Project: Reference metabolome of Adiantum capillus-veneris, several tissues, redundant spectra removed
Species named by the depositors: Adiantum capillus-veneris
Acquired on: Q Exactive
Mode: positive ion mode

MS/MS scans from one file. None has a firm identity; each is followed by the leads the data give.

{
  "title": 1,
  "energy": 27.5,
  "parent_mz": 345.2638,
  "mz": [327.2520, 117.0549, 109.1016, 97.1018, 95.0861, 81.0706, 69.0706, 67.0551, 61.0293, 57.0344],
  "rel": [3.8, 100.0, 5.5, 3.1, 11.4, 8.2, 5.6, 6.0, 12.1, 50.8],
  "annotation": ["", "C5H9O3+", "C8H13+", "", "C7H11+", "C6H9+", "C5H9+", "C5H7+", "C2H5O2+", "C3H5O+"]
}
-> Tentative composition C19H37O5+.

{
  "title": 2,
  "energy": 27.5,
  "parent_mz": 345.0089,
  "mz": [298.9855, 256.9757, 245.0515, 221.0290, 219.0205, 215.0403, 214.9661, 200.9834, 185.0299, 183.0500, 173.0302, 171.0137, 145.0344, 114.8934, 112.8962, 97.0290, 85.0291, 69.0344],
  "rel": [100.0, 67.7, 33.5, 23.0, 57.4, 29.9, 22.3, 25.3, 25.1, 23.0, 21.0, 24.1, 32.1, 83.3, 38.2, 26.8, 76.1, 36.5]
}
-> By mass alone: 97.0290 C5H5O2+. No confident formula. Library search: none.

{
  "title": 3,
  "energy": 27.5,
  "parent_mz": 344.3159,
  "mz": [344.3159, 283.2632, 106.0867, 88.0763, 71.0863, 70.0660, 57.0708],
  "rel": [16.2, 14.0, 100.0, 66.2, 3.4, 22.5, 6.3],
  "annotation": ["C20H42NO3+ precursor", "C18H35O2+ loss of C2H7NO", "C4H12NO2+", "C4H10NO+", "", "C4H8N+", "C4H9+"]
}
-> [M+H]+ of C20H41NO3; probably N,N-bis(2-hydroxyethyl)hexadecanamide, CCCCCCCCCCCCCCCC(=O)N(CCO)CCO or a near isomer. Class: Fatty Acyls. Estimated probability 0.77.
Candidates for C20H41NO3 [M+H]+, with the chance of each: N,N-bis(2-hydroxyethyl)hexadecanamide, CCCCCCCCCCCCCCCC(=O)N(CCO)CCO 77% | not listed 23%
